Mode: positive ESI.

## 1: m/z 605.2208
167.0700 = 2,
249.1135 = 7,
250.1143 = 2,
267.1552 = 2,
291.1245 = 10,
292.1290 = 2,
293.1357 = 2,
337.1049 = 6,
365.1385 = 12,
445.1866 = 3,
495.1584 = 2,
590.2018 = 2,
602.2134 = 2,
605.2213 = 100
Likely Lyoniresinol 9'-glucoside, COc1cc(C2c3c(cc(OC)c(O)c3OC)CC(CO)C2COC2OC(CO)C(O)C(O)C2O)cc(OC)c1O or a close isomer (C28H38O13, [M+Na]+). Class: Lignan glycosides. (p = 0.71). Retention time: 186 s.
Candidates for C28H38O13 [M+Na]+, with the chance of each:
Lyoniresinol 9'-glucoside, COc1cc(C2c3c(cc(OC)c(O)c3OC)CC(CO)C2COC2OC(CO)C(O)C(O)C2O)cc(OC)c1O (0.71)
Lyoniresinol 9-glucoside, COc1cc(C2c3c(cc(OC)c(O)c3OC)CC(COC3OC(CO)C(O)C(O)C3O)C2CO)cc(OC)c1O (0.03)
something else (0.26)

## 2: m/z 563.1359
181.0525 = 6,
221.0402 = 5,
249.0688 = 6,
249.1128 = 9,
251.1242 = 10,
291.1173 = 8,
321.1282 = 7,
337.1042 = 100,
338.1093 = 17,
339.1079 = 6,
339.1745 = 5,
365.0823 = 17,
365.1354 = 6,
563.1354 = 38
[M+Na]+ of C24H28O14; a weak lead is COc1cc(C(=O)OCC2OC(Oc3c(OC)cc(C(=O)O)cc3OC)C(O)C(O)C2O)cc(OC)c1O or something close to it. (p = 0.51). Retention time: 187 s.
Candidates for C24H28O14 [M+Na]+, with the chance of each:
COc1cc(C(=O)OCC2OC(Oc3c(OC)cc(C(=O)O)cc3OC)C(O)C(O)C2O)cc(OC)c1O (0.24)
COc1cc(C(=O)OCC2OC(OC(=O)c3cc(OC)c(O)c(OC)c3)C(O)C(O)C2O)cc(OC)c1O (0.22)
something else (0.54)

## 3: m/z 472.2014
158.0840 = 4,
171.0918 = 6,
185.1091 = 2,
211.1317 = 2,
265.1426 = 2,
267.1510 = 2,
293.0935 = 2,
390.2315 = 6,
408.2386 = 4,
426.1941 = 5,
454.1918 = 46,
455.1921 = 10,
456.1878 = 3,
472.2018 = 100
Neutral losses: H2O to 454.1918, CH2O2 to 426.1941. Formula candidates: C22H36NO6P2+, score 0.32. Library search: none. Retention time: 191 s.

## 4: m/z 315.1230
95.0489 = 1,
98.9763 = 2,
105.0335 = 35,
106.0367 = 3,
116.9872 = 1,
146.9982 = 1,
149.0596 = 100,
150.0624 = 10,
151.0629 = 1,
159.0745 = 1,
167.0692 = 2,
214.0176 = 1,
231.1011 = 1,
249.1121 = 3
Tentatively Diethylene glycol dibenzoate, O=C(OCCOCCOC(=O)c1ccccc1)c1ccccc1 (C18H18O5, [M+H]+). (p = 0.56). Retention time: 193 s.
Candidates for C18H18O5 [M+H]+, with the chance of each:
Diethylene glycol dibenzoate, O=C(OCCOCCOC(=O)c1ccccc1)c1ccccc1 (0.56)
something else (0.44)

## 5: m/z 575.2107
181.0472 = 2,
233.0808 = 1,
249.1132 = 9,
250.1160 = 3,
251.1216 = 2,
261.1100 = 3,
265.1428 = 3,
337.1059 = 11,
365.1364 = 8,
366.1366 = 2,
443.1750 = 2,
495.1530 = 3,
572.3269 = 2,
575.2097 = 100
Likely Lyoniside, COc1cc(C2c3c(cc(OC)c(O)c3OC)CC(CO)C2COC2OCC(O)C(O)C2O)cc(OC)c1O or a close isomer (C27H36O12, [M+Na]+). (p = 0.87). Retention time: 194 s.
Candidates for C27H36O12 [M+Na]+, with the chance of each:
Lyoniside, COc1cc(C2c3c(cc(OC)c(O)c3OC)CC(CO)C2COC2OCC(O)C(O)C2O)cc(OC)c1O (0.42)
something else (0.58)

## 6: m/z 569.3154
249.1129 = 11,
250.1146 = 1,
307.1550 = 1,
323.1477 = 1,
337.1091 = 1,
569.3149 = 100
[M+Na]+ of C24H50O13, probably dodecaethylene glycol, OCCOCCOCCOCCOCCOCCOCCOCCOCCOCCOCCOCCO. Another ion of the same compound would help confirm this. (p = 0.76). Retention time: 196 s.

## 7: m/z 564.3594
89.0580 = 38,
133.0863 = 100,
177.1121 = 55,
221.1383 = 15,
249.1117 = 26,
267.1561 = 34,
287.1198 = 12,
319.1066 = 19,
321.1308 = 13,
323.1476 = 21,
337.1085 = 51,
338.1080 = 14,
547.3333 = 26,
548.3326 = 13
Neutral losses: NH3 to 547.3333. [M+NH4]+ of C24H50O13, probably dodecaethylene glycol, OCCOCCOCCOCCOCCOCCOCCOCCOCCOCCOCCOCCO. (p = 0.74). Retention time: 196 s.
Candidates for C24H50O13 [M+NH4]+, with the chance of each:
dodecaethylene glycol, OCCOCCOCCOCCOCCOCCOCCOCCOCCOCCOCCOCCO (0.74)
something else (0.26)

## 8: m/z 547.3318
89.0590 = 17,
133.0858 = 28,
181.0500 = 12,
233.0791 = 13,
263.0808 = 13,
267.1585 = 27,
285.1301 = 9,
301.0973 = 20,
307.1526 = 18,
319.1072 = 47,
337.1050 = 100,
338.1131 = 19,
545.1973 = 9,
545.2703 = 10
Ion formula C24H51O13+; adduct and structure open. A better scan would help confirm this. Much of the strong signal is not assigned to this ion. Retention time: 197 s.

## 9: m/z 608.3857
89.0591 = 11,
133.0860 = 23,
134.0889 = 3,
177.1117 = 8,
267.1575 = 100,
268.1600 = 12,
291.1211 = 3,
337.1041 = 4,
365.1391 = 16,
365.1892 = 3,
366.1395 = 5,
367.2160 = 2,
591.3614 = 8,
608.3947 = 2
Tentatively HO-PEG13-OH, OCCOCCOCCOCCOCCOCCOCCOCCOCCOCCOCCOCCOCCO (C26H54O14, [M+NH4]+). Class: Organooxygen compounds. (p = 0.69). Retention time: 201 s.
Candidates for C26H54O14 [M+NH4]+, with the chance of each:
HO-PEG13-OH, OCCOCCOCCOCCOCCOCCOCCOCCOCCOCCOCCOCCOCCO (0.69)
something else (0.31)

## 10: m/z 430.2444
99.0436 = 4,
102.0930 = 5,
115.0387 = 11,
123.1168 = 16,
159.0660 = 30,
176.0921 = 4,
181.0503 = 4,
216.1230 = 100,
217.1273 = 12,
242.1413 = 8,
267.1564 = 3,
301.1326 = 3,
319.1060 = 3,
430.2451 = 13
[M+H]+ of C21H35NO8, probably COC(=O)CCC(=O)OCCN1C(C)(C)CC(OC(=O)CCC(=O)OC)CC1(C)C. Class: Carboxylic acids and derivatives. (p = 0.77). Retention time: 202 s.
Candidates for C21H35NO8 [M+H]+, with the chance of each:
COC(=O)CCC(=O)OCCN1C(C)(C)CC(OC(=O)CCC(=O)OC)CC1(C)C (0.77)
something else (0.23)

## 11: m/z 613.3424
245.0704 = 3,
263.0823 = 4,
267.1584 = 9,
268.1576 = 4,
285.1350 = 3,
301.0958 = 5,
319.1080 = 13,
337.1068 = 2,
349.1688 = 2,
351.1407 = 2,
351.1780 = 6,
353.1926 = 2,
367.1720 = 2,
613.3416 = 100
Tentative composition C26H54NaO14+. Another ion of the same compound would help confirm this. Retention time: 203 s.

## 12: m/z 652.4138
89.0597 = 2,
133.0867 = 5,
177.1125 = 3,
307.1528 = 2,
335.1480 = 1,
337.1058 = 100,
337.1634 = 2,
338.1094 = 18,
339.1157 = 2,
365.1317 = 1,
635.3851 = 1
Tentative composition C28H62NO15+. Retention time: 207 s.

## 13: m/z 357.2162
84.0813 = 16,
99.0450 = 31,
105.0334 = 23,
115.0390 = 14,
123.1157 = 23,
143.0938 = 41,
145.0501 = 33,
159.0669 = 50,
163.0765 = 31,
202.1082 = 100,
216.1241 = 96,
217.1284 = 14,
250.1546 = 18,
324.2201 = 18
Likely magnesium adduct ion: MgC17H34N2O2Cl+. (p = 0.51). Retention time: 207 s.

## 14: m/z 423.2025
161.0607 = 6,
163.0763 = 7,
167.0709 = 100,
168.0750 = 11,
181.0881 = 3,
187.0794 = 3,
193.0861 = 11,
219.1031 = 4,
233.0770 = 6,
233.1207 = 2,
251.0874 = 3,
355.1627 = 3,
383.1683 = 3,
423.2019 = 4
Tentatively 5,5'-Dimethoxysecoisolariciresinol, COc1cc(CC(CO)C(CO)Cc2cc(OC)c(O)c(OC)c2)cc(OC)c1O (C22H30O8, [M+H]+). (p = 0.57). Retention time: 208 s.
Candidates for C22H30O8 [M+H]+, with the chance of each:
5,5'-Dimethoxysecoisolariciresinol, COc1cc(CC(CO)C(CO)Cc2cc(OC)c(O)c(OC)c2)cc(OC)c1O (0.57)
COc1cc(CC(O)C(O)CC(O)CCc2cc(OC)c(O)c(OC)c2)ccc1O (0.04)
something else (0.39)

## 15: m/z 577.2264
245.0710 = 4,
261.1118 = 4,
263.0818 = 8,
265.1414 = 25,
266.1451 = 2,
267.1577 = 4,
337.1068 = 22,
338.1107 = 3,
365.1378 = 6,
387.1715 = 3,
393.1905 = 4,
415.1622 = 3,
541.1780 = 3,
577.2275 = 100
[M+Na]+ of C27H38O12; a weak lead is Ssioriside, COc1cc(CC(CO)C(COC2OCC(O)C(O)C2O)Cc2cc(OC)c(O)c(OC)c2)cc(OC)c1O or something close to it. Class: Lignan glycosides. Another ion of the same compound would help confirm this. (p = 0.51). Retention time: 208 s.

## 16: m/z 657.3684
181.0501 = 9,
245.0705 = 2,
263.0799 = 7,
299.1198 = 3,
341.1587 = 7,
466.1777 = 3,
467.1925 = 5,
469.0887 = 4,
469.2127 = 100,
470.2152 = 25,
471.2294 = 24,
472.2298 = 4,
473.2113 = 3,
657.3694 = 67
Tentative composition C28H58NaO15+. Another ion of the same compound would help confirm this. Retention time: 208 s.

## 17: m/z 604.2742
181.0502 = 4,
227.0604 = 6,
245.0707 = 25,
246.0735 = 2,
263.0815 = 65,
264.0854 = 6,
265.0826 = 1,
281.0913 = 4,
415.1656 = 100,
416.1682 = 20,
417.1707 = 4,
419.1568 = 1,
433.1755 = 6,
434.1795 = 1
Likely formula C30H39N5O7 ([M+Na]+, ion C30H39N5NaO7+). Another ion of the same compound would help confirm this. (p = 0.71). Retention time: 210 s.

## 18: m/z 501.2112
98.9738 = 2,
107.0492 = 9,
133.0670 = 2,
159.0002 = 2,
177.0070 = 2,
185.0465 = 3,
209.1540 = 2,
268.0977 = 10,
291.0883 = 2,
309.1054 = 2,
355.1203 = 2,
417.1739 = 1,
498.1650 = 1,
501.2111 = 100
[M+Na]+ of C25H34O9; a weak lead is OCC1OC(OC(CCc2ccc(O)cc2)CC(O)CCc2ccc(O)cc2)C(O)C(O)C1O or something close to it. Another ion of the same compound would help confirm this. (p = 0.56). Retention time: 214 s.

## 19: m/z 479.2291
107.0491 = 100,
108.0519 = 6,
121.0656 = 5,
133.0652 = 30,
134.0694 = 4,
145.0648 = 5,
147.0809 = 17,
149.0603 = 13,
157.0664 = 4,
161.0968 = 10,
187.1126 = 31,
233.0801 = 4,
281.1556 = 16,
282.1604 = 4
[M+H]+ of C25H34O9; a weak lead is OCC1OC(OC(CCc2ccc(O)cc2)CC(O)CCc2ccc(O)cc2)C(O)C(O)C1O or something close to it. (p = 0.59). Retention time: 215 s.
Candidates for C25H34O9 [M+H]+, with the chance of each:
OCC1OC(OC(CCc2ccc(O)cc2)CC(O)CCc2ccc(O)cc2)C(O)C(O)C1O (0.59)
OCC1OC(OC(CCCCc2ccc(O)c(O)c2)CCc2ccc(O)cc2)C(O)C(O)C1O (0.05)
something else (0.36)

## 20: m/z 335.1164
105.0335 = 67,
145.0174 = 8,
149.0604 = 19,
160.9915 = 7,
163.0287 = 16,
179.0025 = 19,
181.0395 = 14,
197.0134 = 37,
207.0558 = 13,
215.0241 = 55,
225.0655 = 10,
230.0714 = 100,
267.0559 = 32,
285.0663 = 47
Reads as metal adduct ion. (p = 0.66). Retention time: 220 s.

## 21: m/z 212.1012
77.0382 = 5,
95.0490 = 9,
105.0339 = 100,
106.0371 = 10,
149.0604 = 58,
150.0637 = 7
Tentatively 2-(2-Hydroxyethoxy)ethyl benzoate, O=C(OCCOCCO)c1ccccc1 (C11H14O4, [M+H]+). Class: Benzene and substituted derivatives. The selected precursor is its M+1 isotope peak. (p = 0.63). Retention time: 221 s.

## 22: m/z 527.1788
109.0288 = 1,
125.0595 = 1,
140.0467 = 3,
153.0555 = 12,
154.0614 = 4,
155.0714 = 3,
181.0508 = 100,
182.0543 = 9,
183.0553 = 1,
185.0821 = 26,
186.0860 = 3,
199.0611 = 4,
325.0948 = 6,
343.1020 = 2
[M+H]+ of C24H30O13; a weak lead is COc1cc(C(=O)OCC2OC(Oc3cc(OC)c(OC)c(OC)c3)C(O)C(O)C2O)cc(OC)c1O or something close to it. (p = 0.53). Retention time: 222 s.
Candidates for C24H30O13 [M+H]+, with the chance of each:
COc1cc(C(=O)OCC2OC(Oc3cc(OC)c(OC)c(OC)c3)C(O)C(O)C2O)cc(OC)c1O (0.12)
COc1cc(OC)c(OC2OC(COC(=O)c3cc(OC)c(O)c(OC)c3)C(O)C(O)C2O)c(OC)c1 (in silico) (0.04)
something else (0.84)

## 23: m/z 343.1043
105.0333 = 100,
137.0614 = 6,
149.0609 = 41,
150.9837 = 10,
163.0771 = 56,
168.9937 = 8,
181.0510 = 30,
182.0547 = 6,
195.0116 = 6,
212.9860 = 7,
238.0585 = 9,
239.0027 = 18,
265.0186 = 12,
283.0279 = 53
Neutral losses: C6H10O5 to 181.0510. [M+H-H2O]+ of C15H20O10; a weak lead is COc1cc(C(=O)OCC2OC(O)C(O)C(O)C2O)cc(OC)c1O or something close to it. A better scan would help confirm this. (p = 0.50). Retention time: 223 s.
Candidates, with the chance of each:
COc1cc(C(=O)OCC2OC(O)C(O)C(O)C2O)cc(OC)c1O as [M+H-H2O]+ (0.50)
Benzoic acid + 1O, 2MeO, O-Hex, COc1cc(C(=O)OC2OC(CO)C(O)C(O)C2O)cc(OC)c1O as [M+H-H2O]+ (0.08)
COc1cc2cc(OC)c1OC1OC(COC2=O)C(O)C(O)C1O as [M+H]+ (0.03)
something else (0.39)

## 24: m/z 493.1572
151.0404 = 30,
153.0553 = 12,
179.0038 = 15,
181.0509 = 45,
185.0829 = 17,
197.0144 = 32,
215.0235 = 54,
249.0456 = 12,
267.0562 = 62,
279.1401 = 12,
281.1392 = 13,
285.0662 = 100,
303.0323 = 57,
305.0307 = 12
Formula candidates: C21H25N4O10+, score 0.08. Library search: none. Retention time: 223 s.

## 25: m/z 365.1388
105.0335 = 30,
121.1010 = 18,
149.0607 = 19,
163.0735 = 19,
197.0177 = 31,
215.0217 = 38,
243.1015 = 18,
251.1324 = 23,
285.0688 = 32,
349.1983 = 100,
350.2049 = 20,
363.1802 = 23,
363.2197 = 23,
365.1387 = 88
Tentative composition C20H22NaO5+. A better scan would help confirm this. Retention time: 224 s.

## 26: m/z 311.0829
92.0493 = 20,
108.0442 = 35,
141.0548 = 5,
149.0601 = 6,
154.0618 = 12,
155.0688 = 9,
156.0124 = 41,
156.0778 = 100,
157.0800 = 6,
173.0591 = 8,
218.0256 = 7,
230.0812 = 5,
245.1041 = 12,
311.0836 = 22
[M+H]+ of C12H14N4O4S, probably Sulfadimethoxine, COc1cc(NS(=O)(=O)c2ccc(N)cc2)nc(OC)n1. (p = 0.79). Retention time: 229 s.
Candidates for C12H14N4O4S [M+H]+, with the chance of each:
Sulfadimethoxine, COc1cc(NS(=O)(=O)c2ccc(N)cc2)nc(OC)n1 (0.79)
sulphamoprine, COc1cc(OC)nc(NS(=O)(=O)c2ccc(N)cc2)n1 (0.09)
Sulfadoxine, COc1ncnc(NS(=O)(=O)c2ccc(N)cc2)c1OC (0.05)
something else (0.07)

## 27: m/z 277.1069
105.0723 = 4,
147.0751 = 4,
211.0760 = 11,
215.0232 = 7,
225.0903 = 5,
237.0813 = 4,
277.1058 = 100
Tentative composition C13H18NaO5+. A better scan would help confirm this. Retention time: 230 s.

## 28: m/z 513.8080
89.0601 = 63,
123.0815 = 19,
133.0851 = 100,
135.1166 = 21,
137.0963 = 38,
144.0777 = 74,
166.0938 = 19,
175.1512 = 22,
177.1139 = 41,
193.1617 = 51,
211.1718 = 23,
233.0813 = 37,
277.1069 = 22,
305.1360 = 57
Small ions: 89.0601 C4H9O2+. Formula: undetermined. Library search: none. Retention time: 232 s.

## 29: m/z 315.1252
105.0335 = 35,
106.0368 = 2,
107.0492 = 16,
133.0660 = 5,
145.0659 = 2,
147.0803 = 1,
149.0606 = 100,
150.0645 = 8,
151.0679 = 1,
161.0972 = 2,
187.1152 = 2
Likely Diethylene glycol dibenzoate, O=C(OCCOCCOC(=O)c1ccccc1)c1ccccc1 or a close isomer (C18H18O5, [M+H]+). (p = 0.88). Retention time: 237 s.
Candidates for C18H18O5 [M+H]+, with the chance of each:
Diethylene glycol dibenzoate, O=C(OCCOCCOC(=O)c1ccccc1)c1ccccc1 (0.48)
something else (0.52)

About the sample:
Organism or sample type: Homo sapiens
MS platform: maXis
Preparation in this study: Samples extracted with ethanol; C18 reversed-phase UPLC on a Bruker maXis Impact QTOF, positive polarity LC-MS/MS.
Clinical group: healthy late preterm infant
Material: skin swab
Method: C18 RP-UPLC maXis Impact positive mode
